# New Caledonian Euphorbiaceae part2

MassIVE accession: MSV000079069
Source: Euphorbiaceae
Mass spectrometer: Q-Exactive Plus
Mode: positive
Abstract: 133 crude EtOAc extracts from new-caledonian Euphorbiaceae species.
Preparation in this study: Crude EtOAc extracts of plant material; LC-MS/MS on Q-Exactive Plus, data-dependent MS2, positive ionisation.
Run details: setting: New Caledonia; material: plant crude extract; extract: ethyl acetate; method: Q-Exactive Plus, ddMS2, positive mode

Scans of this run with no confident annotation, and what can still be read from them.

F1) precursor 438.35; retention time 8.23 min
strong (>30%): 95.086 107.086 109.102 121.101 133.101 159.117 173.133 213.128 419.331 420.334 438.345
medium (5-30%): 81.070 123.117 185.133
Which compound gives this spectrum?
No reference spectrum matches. Formula: undetermined. Small ions: 173.133 C13H17+, 159.117 C12H15+, 109.102 C8H13+, 107.086 C8H11+, 95.086 C7H11+, 81.070 C6H9+.

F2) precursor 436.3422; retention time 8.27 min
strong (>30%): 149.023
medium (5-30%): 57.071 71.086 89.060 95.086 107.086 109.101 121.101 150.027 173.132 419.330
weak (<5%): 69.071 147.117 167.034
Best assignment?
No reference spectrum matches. Formula: undetermined. Small ions: 173.132 C13H17+, 109.101 C8H13+, 107.086 C8H11+, 95.086 C7H11+, 89.060 C4H9O2+, 71.086 C5H11+.

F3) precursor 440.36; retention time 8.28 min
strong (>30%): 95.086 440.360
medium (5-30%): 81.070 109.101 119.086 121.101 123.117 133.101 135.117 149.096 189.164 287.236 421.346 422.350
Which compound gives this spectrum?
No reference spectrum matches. Formula: undetermined. Small ions: 149.096 C10H13O+, 119.086 C9H11+, 109.101 C8H13+, 95.086 C7H11+, 81.070 C6H9+.
